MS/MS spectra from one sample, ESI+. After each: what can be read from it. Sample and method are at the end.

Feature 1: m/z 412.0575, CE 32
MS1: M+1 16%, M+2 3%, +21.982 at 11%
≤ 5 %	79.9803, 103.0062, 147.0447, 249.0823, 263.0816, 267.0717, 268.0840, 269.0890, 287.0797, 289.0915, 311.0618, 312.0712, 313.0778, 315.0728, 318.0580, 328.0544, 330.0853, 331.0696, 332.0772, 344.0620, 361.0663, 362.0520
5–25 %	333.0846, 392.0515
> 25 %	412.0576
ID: Likely Carboxylic acid celecoxib, NS(=O)(=O)c1ccc(-n2nc(C(F)(F)F)cc2-c2ccc(C(=O)O)cc2)cc1 (C17H12F3N3O4S, [M+H]+). Retention time: 691 s.
Structure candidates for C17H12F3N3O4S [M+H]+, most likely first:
- Carboxylic acid celecoxib, NS(=O)(=O)c1ccc(-n2nc(C(F)(F)F)cc2-c2ccc(C(=O)O)cc2)cc1: 0.82
- not listed: 0.18
Peak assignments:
- 249.0823 C16H10FN2+
- 287.0797 C16H10F3N2+
- 313.0778 C17H11F2N2O2+ (H2FNO2S lost)
- 318.0580 C16H10F2NO4+ (CH3FN2S lost)
- 331.0696 C17H10F3N2O2+ (piece *c1ccc(-n2nc(C(F)(F)F)cc2-c2ccc(C(=O)O)cc2)cc1)
- 332.0772 C17H11F3N2O2+•
- 333.0846 C17H12F3N2O2+ (piece *c1ccc(-n2nc(C(F)(F)F)cc2-c2ccc(C(=O)O)cc2)cc1)
- 392.0515 C17H12F2N3O4S+ (HF lost)
- 412.0576 C17H13F3N3O4S+ (precursor)

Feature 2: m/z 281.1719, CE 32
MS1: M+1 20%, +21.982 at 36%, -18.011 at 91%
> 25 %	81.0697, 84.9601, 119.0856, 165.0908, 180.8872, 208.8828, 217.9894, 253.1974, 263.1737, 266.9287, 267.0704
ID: Ion formula probably C20H23O+. What was isolated is the M+2 isotope of that ion. Retention time: 693 s.

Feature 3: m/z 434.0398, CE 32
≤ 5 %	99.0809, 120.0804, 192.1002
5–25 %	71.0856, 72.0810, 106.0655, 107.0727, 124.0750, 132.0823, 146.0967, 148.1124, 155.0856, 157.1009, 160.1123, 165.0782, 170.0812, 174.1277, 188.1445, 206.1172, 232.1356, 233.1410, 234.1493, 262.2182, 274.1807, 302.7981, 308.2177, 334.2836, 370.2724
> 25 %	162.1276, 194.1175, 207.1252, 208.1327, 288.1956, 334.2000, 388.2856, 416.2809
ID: Small ions: 174.1277 C12H16N+, 170.0812 C8H12NO3+, 162.1276 C11H16N+, 160.1123 C11H14N+, 157.1009 C12H13+, 155.0856 C12H11+, 148.1124 C10H14N+, 146.0967 C10H12N+, 106.0655 C7H8N+, 72.0810 C4H10N+, 71.0856 C5H11+. The spectrum may be mixed. Retention time: 692 s.

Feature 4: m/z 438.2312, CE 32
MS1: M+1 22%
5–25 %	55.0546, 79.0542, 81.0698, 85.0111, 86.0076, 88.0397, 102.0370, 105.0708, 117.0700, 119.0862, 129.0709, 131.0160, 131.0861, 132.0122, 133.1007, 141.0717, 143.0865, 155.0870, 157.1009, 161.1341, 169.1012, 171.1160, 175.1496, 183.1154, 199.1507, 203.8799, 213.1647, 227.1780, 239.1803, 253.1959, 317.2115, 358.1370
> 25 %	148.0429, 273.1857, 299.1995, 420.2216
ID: Neutral losses: H2O to 420.2216. Small ions: 169.1012 C13H13+, 157.1009 C12H13+, 131.0861 C10H11+, 119.0862 C9H11+, 117.0700 C9H9+, 88.0397 C3H6NO2+, 81.0698 C6H9+, 79.0542 C6H7+, 55.0546 C4H7+. Retention time: 691 s.

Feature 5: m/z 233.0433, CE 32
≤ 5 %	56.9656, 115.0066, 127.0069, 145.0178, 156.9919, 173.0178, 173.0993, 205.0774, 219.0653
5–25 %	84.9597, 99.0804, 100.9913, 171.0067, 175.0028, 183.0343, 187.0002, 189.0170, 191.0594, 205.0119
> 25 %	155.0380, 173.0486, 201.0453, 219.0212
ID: Unknown. The spectrum may be mixed. Retention time: 693 s.

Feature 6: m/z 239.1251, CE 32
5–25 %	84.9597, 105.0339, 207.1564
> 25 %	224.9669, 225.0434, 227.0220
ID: Likely siloxane background ion. The spectrum may be mixed. Retention time: 690 s.

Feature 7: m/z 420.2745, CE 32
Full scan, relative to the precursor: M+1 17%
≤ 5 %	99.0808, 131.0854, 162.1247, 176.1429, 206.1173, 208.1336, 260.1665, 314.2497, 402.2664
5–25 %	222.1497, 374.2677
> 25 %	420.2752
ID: Ion C24H38NO5+, likely [M+H]+ of C24H37NO5; structure open. Retention time: 690 s.
Peak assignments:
- 99.0808 C6H11O+
- 131.0854 C10H11+
- 176.1429 C12H18N+
- 206.1173 C12H16NO2+
- 208.1336 C12H18NO2+
- 222.1497 C13H20NO2+
- 420.2752 C24H38NO5+ (precursor)

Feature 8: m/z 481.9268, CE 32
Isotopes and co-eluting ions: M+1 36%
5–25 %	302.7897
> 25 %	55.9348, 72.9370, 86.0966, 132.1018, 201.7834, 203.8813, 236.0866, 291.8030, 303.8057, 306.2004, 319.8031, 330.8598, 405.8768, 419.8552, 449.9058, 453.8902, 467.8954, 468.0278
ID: Likely inorganic or metal-containing ion. Retention time: 692 s.

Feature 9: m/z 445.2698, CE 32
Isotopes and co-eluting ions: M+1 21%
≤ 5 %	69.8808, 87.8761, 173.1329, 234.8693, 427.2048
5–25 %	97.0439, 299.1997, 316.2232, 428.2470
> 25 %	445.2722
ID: Ion formula probably C25H37N2O5+. This scan alone may not settle the call. Retention time: 692 s.

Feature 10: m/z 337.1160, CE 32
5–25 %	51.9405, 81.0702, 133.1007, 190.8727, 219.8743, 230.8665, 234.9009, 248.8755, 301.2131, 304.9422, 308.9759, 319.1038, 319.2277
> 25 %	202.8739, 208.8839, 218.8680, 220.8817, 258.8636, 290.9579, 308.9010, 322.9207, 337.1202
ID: Small ions: 133.1007 C10H13+, 81.0702 C6H9+. The spectrum may be mixed. Retention time: 692 s.

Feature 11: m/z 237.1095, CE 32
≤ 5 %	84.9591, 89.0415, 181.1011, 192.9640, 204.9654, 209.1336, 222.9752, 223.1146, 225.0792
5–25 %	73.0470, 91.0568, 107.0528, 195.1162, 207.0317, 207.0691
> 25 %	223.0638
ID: Likely siloxane background ion. The spectrum may be mixed. Retention time: 693 s.

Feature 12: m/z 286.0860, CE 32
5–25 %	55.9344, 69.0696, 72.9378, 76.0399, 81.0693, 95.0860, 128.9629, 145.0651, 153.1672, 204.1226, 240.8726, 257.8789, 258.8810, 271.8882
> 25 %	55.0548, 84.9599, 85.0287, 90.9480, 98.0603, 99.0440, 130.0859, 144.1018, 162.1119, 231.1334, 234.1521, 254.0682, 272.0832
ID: Small ions: 144.1018 C7H14NO2+, 99.0440 C5H7O2+, 98.0603 C5H8NO+, 95.0860 C7H11+, 85.0287 C4H5O2+, 76.0399 C2H6NO2+, 69.0696 C5H9+, 55.0548 C4H7+. The spectrum may be mixed. Retention time: 692 s.

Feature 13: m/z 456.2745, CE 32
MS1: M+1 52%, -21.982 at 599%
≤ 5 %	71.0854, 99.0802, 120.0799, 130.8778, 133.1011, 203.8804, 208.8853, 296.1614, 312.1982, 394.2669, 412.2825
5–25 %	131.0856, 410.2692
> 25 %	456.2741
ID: Ion C27H38NO5+, likely [M+H]+ of C27H37NO5; structure open. Retention time: 693 s.
Peak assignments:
- 71.0854 C5H11+
- 99.0802 C6H11O+
- 131.0856 C10H11+
- 133.1011 C10H13+
- 296.1614 C16H24O5+•
- 410.2692 C26H36NO3+ (CH2O2 lost)
- 456.2741 C27H38NO5+ (precursor)

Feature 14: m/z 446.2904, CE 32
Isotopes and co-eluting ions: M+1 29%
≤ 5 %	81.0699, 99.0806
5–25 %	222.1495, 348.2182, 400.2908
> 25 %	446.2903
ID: Ion formula probably C26H40NO5+. Retention time: 692 s.
Peak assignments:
- 81.0699 C6H9+
- 99.0806 C6H11O+
- 222.1495 C13H20NO2+
- 348.2182 C20H30NO4+ (C6H10O lost)
- 446.2903 C26H40NO5+ (precursor)

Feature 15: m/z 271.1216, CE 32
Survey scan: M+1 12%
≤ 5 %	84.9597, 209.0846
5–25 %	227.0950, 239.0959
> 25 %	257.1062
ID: Likely metal adduct ion. Retention time: 690 s.

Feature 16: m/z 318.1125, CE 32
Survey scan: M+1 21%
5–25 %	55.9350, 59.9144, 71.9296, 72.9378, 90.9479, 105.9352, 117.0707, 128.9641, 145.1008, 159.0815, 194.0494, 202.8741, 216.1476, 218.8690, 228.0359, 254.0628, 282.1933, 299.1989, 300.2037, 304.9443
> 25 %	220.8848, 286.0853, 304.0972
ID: Neutral losses: CH4O to 286.0853. Retention time: 690 s.

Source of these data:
Mass spectrometer: Thermo Q Exactive HF-X Orbitrap
Run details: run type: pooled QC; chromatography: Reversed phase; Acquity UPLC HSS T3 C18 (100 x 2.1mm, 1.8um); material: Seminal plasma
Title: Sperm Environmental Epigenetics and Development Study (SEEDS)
